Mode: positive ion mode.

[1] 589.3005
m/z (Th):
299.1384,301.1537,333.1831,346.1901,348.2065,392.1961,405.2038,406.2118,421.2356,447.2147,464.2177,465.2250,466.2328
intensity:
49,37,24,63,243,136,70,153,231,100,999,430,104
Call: C33H41N4O6+; most likely C33H40N4O6 as [M+H]+. No structure assigned. Likely class: Tetrapyrroles and derivatives. RT = 670 s.
Ranked candidates for C33H40N4O6 [M+H]+: CC=C1C(=CC2=NC(=Cc3[nH]c(CC4NC(=O)C(CC)=C4C)c(C)c3CCC(=O)O)C(CCC(=O)O)=C2C)NC(=O)C1C (in silico) (13%); not listed (87%)

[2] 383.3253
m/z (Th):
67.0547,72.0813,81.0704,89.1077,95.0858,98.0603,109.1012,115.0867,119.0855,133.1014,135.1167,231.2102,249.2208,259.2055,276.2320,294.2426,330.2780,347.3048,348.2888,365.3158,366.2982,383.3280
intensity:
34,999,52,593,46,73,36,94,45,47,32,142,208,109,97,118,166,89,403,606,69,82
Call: A weak lead: FA 18:2;O2 amide of putrescine, C22H42N2O3, [M+H]+. RT = 677 s

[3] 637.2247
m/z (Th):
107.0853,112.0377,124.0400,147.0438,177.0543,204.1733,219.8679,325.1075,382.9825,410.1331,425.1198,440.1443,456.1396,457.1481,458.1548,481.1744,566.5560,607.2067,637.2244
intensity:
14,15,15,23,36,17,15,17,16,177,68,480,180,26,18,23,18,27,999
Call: [M+Na]+ of C32H38O12; a weak lead is COc1ccc(C(O)C(CO)Oc2c(OC)cc(C3OCC4C(c5cc(OC)c(O)c(OC)c5)OCC34)cc2OC)cc1O or something close to it. Likely class: Furanoid lignans. RT = 678 s.
Ranked candidates for C32H38O12 [M+Na]+: buddlenol C, COc1cc(C(O)C(CO)Oc2c(OC)cc(C3OCC4C(c5cc(OC)c(O)c(OC)c5)OCC34)cc2OC)ccc1O (30%); COc1cc(C(O)C(OC)Oc2c(OC)cc(C3OCC4C(c5cc(OC)c(O)c(OC)c5)OCC34)cc2OC)ccc1O (11%); COc1cc(C2OCC3C(c4cc(OC)c(OC(CO)C(O)c5cccc(O)c5OC)c(OC)c4)OCC23)cc(OC)c1O (7%); COc1ccc(C(O)C(CO)Oc2c(OC)cc(C3OCC4C(c5cc(OC)c(O)c(OC)c5)OCC34)cc2OC)cc1O (7%); COc1cc(C(O)C(CO)Oc2c(OC)cc(C3OC(c4cc(OC)c(O)c(OC)c4)C4COCC34)cc2OC)ccc1O (3%); not listed (42%)

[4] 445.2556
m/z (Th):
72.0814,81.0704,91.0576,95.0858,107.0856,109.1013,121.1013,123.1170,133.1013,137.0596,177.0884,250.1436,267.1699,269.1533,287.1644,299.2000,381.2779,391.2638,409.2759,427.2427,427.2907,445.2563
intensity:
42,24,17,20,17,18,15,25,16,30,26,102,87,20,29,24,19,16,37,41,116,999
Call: Small ions: 123.1170 C9H15+, 109.1013 C8H13+, 95.0858 C7H11+. RT = 674 s

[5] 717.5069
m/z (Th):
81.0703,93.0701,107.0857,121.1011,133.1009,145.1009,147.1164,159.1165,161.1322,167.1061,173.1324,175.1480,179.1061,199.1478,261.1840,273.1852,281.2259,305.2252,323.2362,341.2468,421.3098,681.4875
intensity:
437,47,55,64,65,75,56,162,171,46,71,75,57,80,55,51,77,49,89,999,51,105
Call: Candidate ion formulas, none certain: C46H69O6+ (score 0.76, explains 93%). The first would be C46H68O6 as [M+H]+. Mass differences fit 2 H2O to 681.4875. Small ions: 161.1322 C12H17+, 159.1165 C12H15+, 81.0703 C6H9+. RT = 668 s

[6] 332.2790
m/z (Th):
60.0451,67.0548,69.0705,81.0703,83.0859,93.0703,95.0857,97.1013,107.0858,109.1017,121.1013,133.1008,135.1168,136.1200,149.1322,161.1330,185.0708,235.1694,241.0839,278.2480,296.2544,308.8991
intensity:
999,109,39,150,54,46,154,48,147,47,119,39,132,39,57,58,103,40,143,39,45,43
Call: C18H38NO4+; most likely C18H37NO4 as [M+H]+. No structure assigned. RT = 671 s.
Ranked candidates for C18H37NO4 [M+H]+: OCC(O)CCCCCCCCCCC1CCC(O)C(CO)N1 (14%); not listed (86%)

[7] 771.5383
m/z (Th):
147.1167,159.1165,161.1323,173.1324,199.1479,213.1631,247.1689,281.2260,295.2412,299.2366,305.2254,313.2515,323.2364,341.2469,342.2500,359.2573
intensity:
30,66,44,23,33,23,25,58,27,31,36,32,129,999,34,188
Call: Ion formula probably C46H75O9+. This ion alone may not settle the call. RT = 673 s

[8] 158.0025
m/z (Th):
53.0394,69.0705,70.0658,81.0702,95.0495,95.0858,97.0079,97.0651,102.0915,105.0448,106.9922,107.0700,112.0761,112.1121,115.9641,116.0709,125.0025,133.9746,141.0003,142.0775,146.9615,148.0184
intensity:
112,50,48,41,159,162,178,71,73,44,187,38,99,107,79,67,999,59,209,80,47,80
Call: Unassigned. RT = 672 s

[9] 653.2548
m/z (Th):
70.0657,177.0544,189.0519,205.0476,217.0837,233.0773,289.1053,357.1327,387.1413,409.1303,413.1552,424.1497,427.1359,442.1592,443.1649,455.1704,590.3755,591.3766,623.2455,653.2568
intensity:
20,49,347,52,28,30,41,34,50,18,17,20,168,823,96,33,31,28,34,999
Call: Ion formula probably C33H42NaO12+. RT = 672 s

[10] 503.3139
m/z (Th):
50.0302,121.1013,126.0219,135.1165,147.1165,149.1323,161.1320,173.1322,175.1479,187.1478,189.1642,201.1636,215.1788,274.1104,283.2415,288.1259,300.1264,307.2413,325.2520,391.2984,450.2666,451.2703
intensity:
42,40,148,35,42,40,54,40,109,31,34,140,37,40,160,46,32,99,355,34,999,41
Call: [M+NH4]+ of C25H43NO6S; probably CC(CC(=O)NCCS(=O)(=O)O)C1CCC2C3C(O)CC4CC(O)CCC4(C)C3CCC12C or a near isomer. Likely class: Steroids and steroid derivatives. RT = 678 s.
Ranked candidates for C25H43NO6S [M+NH4]+: CC(CC(=O)NCCS(=O)(=O)O)C1CCC2C3C(O)CC4CC(O)CCC4(C)C3CCC12C (29%); CC(CC(=O)NCCS(=O)(=O)O)C1CCC2C1C(C)CC1C2C(O)CC2CC(O)CCC21C (8%); not listed (63%)

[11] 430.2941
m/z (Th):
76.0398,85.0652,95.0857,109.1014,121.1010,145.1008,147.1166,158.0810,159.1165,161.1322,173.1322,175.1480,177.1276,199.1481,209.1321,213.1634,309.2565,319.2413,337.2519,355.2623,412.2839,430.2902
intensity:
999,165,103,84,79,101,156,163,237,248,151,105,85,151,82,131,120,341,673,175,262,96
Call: Likely glycohyocholic acid, CC(CCC(=O)NCC(=O)O)C1CCC2C3C(O)C(O)C4CC(O)CCC4(C)C3CCC12C (C26H43NO6, [M+H-2H2O]+). Likely class: Steroids and steroid derivatives. RT = 667 s.
Ranked candidates for C26H43NO6 [M+H-2H2O]+: glycohyocholic acid, CC(CCC(=O)NCC(=O)O)C1CCC2C3C(O)C(O)C4CC(O)CCC4(C)C3CCC12C (87%); not listed (13%)

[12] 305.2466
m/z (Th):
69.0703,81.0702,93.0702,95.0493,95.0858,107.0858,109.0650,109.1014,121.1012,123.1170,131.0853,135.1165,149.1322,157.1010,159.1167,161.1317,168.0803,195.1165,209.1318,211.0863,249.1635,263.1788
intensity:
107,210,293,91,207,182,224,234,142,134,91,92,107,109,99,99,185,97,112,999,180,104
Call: The ion is C20H33O2+. RT = 672 s

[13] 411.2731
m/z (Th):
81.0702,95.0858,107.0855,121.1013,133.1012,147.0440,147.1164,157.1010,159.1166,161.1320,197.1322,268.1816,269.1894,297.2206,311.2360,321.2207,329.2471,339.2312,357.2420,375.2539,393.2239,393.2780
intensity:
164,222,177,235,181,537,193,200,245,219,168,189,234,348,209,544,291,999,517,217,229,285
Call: Ion formula probably C23H39O6+. RT = 676 s

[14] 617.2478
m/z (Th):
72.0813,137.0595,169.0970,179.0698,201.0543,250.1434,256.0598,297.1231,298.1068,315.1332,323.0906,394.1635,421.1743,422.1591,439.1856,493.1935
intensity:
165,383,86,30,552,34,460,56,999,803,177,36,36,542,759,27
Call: C34H37N2O9+; most likely C34H36N2O9 as [M+H]+. No structure assigned. RT = 669 s

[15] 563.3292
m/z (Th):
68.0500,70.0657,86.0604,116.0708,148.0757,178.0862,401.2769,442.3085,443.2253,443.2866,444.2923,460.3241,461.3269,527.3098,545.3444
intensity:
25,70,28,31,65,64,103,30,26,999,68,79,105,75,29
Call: C28H48N2NaO8+; most likely C28H48N2O8 as [M+Na]+. No structure assigned. RT = 673 s

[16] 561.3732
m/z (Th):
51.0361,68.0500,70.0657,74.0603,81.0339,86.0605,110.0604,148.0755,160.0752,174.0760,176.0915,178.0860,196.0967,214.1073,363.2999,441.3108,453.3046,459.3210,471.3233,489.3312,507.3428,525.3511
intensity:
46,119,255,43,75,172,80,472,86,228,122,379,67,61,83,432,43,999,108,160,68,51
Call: Candidate ion formulas, none certain: C28H53N2O9+ (score 0.47, explains 80%). Small ions: 174.0760 C7H12NO4+, 160.0752 C10H10NO+, 86.0605 C4H8NO+. RT = 675 s

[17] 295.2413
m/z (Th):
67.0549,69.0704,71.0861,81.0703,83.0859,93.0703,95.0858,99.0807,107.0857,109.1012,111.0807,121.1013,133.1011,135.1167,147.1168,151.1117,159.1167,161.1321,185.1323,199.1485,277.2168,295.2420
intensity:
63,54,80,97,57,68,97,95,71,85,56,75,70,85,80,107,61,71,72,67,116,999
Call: The ion is C22H31+. This ion alone may not settle the call. RT = 675 s

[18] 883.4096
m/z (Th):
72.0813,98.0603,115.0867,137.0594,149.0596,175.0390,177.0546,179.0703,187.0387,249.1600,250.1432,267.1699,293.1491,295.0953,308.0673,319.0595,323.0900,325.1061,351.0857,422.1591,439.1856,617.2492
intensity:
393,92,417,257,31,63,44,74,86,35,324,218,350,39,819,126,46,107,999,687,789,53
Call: Ion formula probably C48H59N4O12+. RT = 669 s

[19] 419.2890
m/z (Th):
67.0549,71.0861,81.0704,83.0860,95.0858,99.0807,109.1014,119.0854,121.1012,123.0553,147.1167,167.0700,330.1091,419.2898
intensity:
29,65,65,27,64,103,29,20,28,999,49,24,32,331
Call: Candidate ion formulas, none certain: C24H39N2O4+ (score 0.56, explains 77%). The first would be C24H38N2O4 as [M+H]+. Small ions: 123.0553 C6H7N2O+, 99.0807 C6H11O+, 81.0704 C6H9+. RT = 670 s

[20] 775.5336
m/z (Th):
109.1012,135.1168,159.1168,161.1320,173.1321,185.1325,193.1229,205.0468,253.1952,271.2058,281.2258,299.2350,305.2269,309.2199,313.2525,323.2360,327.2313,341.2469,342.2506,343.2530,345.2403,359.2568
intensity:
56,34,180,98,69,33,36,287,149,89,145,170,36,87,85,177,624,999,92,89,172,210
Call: Small ions: 173.1321 C13H17+, 161.1320 C12H17+, 159.1168 C12H15+. RT = 672 s

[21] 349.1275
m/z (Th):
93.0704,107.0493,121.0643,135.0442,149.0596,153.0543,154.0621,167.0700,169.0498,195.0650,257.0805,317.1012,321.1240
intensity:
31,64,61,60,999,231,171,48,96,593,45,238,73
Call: C18H21O7+; most likely C18H20O7 as [M+H]+. No structure assigned. RT = 677 s

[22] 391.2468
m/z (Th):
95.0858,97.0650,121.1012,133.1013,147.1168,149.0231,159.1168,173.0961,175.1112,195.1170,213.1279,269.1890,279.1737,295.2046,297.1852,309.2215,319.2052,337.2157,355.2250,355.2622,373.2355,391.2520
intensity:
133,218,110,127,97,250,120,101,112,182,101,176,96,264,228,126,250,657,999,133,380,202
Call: C23H35O5+; most likely C23H34O5 as [M+H]+. No structure assigned. RT = 670 s.
Ranked candidates for C23H34O5 [M+H]+: CC(CC(=O)O)C1CCC2C3C(O)CC4=CC(=O)CCC4(C)C3CC(O)C12C (in silico) (10%); CC(C)(O)C(=O)C1(O)CCC2C3CCC4=CC(=O)CCC4(C)C3C(O)CC21C (4%); not listed (86%)

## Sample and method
Species: Mus musculus
Study design: Study of the effect of hyperoside (hyperin) on lipid metabolism in high-fat diet fed mice, using a multi-omics strategy including metabolomics, transcriptomics and gut flora analysis.
This injection: treatment: high-fat diet
Data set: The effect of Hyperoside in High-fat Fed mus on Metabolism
